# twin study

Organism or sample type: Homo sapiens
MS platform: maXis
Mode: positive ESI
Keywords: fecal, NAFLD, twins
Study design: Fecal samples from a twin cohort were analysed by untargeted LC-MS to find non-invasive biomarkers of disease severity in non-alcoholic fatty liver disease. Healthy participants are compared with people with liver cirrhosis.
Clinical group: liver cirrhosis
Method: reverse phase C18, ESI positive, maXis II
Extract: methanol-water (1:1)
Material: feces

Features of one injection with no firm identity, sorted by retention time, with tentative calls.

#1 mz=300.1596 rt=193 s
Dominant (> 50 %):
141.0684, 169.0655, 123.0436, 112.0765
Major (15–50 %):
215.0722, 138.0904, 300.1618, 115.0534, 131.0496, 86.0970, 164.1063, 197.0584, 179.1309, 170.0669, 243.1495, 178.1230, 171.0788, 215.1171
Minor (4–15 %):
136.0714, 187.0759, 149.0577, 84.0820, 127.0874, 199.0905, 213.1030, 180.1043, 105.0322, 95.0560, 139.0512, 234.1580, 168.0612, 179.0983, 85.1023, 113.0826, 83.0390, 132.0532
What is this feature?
[M+H]+ of C18H21NO3; best candidate, uncertain: O=C(C=CC=CC=Cc1ccc(O)c(O)c1)N1CCCCC1.
Chance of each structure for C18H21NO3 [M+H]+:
  0.58 O=C(C=CC=CC=Cc1ccc(O)c(O)c1)N1CCCCC1
  0.42 something else
Peaks:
  m/z 86.0970 C5H12N+
  m/z 105.0322 C7H5O+
  m/z 115.0534 C9H7+
  m/z 123.0436 C7H7O2+
  m/z 131.0496 C9H7O+
  m/z 138.0904 C8H12NO+
  m/z 141.0684 C11H9+
  m/z 164.1063 C10H14NO+
  m/z 171.0788 C12H11O+
  m/z 178.1230 C11H16NO+
  m/z 179.1309 C11H17NO+•
  m/z 187.0759 C12H11O2+
  m/z 197.0584 C13H9O2+
  m/z 300.1618 C18H22NO3+ precursor

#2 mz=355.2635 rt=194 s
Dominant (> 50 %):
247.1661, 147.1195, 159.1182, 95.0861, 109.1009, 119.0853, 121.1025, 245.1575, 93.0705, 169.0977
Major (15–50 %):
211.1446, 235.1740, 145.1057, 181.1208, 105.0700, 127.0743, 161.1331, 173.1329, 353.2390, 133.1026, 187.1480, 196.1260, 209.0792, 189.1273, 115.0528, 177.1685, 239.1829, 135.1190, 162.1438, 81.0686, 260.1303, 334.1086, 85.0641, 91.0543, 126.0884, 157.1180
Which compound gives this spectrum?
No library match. No confident formula. By mass alone: 173.1329 C13H17+, 119.0853 C9H11+, 109.1009 C8H13+, 105.0700 C8H9+, 95.0861 C7H11+, 93.0705 C7H9+, 91.0543 C7H7+. Commonly read as 91.0543 (benzyl or tropylium), though other structures fit.

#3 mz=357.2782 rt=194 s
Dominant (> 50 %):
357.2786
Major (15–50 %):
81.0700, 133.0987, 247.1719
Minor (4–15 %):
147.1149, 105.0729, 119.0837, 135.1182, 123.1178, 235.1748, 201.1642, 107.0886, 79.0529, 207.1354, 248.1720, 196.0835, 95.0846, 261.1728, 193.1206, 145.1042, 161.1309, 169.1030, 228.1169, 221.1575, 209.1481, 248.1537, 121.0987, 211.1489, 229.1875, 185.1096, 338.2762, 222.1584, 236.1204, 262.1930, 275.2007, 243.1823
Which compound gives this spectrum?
Ion formula C24H37O2+; adduct and structure open.

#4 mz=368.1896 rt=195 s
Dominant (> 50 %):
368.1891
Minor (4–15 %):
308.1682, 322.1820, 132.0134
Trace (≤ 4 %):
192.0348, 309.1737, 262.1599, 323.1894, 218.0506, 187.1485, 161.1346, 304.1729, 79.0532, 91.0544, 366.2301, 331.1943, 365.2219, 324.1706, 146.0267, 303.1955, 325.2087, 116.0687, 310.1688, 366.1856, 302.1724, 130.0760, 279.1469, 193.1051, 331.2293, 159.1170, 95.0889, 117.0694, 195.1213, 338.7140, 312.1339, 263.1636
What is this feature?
Tentative composition C19H30NO4S+. This scan alone may not settle the call.
Peaks:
  m/z 79.0532 C6H7+
  m/z 91.0544 C7H7+
  m/z 117.0694 C9H9+
  m/z 146.0267 C5H8NO2S+
  m/z 159.1170 C12H15+
  m/z 161.1346 C9H21S+
  m/z 187.1485 C14H19+
  m/z 193.1051 C12H17S+
  m/z 262.1599 C16H24NS+
  m/z 302.1724 C18H24NO3+
  m/z 303.1955 C19H27O3+
  m/z 304.1729 C18H26NOS+
  m/z 308.1682 C17H26NO2S+
  m/z 322.1820 C18H28NO2S+
  m/z 323.1894 C18H29NO2S+•

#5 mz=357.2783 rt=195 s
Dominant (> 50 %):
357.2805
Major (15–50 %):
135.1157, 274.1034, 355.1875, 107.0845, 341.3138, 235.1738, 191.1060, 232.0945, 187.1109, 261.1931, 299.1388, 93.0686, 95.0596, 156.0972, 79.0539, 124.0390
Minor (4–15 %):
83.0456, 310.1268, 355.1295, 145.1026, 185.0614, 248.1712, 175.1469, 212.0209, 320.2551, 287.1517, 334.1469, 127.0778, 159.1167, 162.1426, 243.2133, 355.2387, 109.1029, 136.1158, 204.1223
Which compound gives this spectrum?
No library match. No confident formula. By mass alone: 159.1167 C12H15+, 135.1157 C10H15+, 107.0845 C8H11+, 95.0596 C5H7N2+, 79.0539 C6H7+.

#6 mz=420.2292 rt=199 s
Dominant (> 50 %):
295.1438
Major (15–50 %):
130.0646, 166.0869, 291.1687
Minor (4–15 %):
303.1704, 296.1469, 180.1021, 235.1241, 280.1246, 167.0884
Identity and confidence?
Tentative composition C25H30N3O3+.
Peaks:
  m/z 130.0646 C9H8N+
  m/z 180.1021 C10H14NO2+
  m/z 291.1687 C16H23N2O3+
  m/z 295.1438 C18H19N2O2+
  m/z 303.1704 C17H23N2O3+

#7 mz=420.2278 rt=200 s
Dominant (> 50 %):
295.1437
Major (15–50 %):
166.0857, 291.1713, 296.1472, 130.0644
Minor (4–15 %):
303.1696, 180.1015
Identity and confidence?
Tentative composition C25H30N3O3+.
Peaks:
  m/z 130.0644 C9H8N+
  m/z 166.0857 C9H12NO2+
  m/z 180.1015 C10H14NO2+
  m/z 291.1713 C19H21N3+•
  m/z 295.1437 C18H19N2O2+
  m/z 303.1696 C17H23N2O3+

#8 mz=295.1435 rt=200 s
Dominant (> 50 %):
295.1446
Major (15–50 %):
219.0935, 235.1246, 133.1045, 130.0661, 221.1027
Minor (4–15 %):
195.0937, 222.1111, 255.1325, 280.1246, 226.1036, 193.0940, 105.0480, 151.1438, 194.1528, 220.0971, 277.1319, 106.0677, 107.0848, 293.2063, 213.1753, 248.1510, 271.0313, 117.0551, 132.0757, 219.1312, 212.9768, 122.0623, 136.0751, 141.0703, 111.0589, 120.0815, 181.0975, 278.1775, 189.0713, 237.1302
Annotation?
Tentative composition C18H19N2O2+.

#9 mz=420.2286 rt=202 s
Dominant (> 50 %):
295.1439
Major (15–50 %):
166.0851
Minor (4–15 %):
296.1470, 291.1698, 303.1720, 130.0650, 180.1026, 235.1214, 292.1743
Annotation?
Tentative composition C25H30N3O3+.
Peaks:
  m/z 130.0650 C9H8N+
  m/z 166.0851 C9H12NO2+
  m/z 235.1214 C16H15N2+
  m/z 291.1698 C16H23N2O3+
  m/z 295.1439 C18H19N2O2+

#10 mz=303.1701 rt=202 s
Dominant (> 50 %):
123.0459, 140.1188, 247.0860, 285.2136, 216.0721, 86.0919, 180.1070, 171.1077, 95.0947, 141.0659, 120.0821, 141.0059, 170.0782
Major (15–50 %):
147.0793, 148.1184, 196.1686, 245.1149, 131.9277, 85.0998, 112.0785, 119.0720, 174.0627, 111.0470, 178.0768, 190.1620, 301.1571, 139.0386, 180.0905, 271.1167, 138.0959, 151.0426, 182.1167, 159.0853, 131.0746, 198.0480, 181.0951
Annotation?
Tentative composition C17H23N2O3+. This scan alone may not settle the call. Much of the strong signal is not assigned to this ion.

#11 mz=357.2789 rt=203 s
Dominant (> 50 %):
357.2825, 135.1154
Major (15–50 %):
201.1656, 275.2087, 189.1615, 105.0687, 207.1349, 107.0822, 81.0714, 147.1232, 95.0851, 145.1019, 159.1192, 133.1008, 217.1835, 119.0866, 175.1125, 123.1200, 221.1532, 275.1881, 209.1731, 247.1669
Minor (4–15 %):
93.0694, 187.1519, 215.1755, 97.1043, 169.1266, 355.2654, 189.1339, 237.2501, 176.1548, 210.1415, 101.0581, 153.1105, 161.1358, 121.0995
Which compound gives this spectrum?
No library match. No confident formula. By mass alone: 147.1232 C5H15N4O+, 133.1008 C10H13+, 105.0687 C8H9+, 95.0851 C7H11+, 93.0694 C7H9+.

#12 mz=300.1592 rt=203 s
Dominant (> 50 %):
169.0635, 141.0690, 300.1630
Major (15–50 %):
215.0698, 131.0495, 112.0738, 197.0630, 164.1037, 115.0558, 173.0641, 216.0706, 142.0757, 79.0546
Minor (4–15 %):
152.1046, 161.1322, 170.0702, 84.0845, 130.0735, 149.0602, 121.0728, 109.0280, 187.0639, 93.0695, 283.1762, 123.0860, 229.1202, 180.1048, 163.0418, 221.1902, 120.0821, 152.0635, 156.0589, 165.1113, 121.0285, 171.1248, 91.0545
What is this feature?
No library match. Ranked ion formulas (unconfirmed): C18H22NO3+, score 0.82. The first would be C18H21NO3 as [M+H]+. Under C18H22NO3+: assigned ions: 229.1202 C15H17O2+, 215.0698 C13H11O3+, 169.0635 C12H9O+, 161.1322 C12H17+, 141.0690 C11H9+, 131.0495 C9H7O+, 121.0285 C7H5O2+, 109.0280 C6H5O2+, 93.0695 C7H9+, 91.0545 C7H7+, 79.0546 C6H7+.

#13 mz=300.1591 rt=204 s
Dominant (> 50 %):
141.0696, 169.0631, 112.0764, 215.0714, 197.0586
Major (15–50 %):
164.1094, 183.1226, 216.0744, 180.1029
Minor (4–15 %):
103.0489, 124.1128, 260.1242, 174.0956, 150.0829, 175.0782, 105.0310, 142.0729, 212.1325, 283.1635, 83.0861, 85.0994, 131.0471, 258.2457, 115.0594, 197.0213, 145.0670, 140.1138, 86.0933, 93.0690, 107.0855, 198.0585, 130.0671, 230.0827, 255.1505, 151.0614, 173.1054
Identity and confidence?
Ion formula C18H22NO3+; adduct and structure open.

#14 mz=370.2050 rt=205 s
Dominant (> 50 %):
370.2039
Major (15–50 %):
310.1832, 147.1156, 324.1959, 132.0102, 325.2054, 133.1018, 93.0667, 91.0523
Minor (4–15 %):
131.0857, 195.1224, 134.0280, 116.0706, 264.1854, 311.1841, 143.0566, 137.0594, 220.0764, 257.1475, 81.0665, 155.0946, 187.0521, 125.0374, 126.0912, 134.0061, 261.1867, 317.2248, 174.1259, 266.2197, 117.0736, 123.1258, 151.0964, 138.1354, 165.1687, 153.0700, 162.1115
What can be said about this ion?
Tentative composition C19H32NO4S+. This scan alone may not settle the call.
Peaks:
  m/z 116.0706 C5H10NO2+
  m/z 117.0736 C6H13S+
  m/z 126.0912 C7H12NO+
  m/z 131.0857 C10H11+
  m/z 132.0102 C4H6NO2S+
  m/z 134.0061 C7H4NS+
  m/z 137.0594 C8H9O2+
  m/z 147.1156 C11H15+
  m/z 151.0964 C6H15O4+
  m/z 153.0700 C12H9+
  m/z 162.1115 C7H16NO3+
  m/z 261.1867 C14H29O2S+
  m/z 310.1832 C17H28NO2S+
  m/z 324.1959 C18H30NO2S+
  m/z 325.2054 C18H31NO2S+•
  m/z 370.2039 C19H32NO4S+ precursor

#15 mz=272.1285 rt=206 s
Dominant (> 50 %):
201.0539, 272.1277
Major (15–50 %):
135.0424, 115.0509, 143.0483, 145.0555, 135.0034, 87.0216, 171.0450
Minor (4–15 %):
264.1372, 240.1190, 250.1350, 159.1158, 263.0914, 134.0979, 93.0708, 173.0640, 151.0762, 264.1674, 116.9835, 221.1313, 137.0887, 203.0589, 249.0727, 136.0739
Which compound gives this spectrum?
Ion formula C16H18NO3+; adduct and structure open.

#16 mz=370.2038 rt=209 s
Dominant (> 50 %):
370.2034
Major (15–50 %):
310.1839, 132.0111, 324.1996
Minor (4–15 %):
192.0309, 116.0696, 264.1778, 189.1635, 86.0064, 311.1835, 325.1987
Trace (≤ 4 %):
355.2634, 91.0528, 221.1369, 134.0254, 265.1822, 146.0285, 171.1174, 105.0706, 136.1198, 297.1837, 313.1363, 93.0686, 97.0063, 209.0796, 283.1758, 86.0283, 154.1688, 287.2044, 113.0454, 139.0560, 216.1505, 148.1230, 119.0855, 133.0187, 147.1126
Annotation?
Tentative composition C19H32NO4S+.
Peaks:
  m/z 86.0064 C3H4NS+
  m/z 93.0686 C7H9+
  m/z 116.0696 C5H10NO2+
  m/z 119.0855 C9H11+
  m/z 132.0111 C4H6NO2S+
  m/z 139.0560 C8H11S+
  m/z 189.1635 C14H21+
  m/z 192.0309 C6H10NO4S+
  m/z 209.0796 C11H13O4+
  m/z 264.1778 C16H26NS+
  m/z 287.2044 C16H31O2S+
  m/z 310.1839 C17H28NO2S+
  m/z 324.1996 C18H30NO2S+
  m/z 370.2034 C19H32NO4S+ precursor
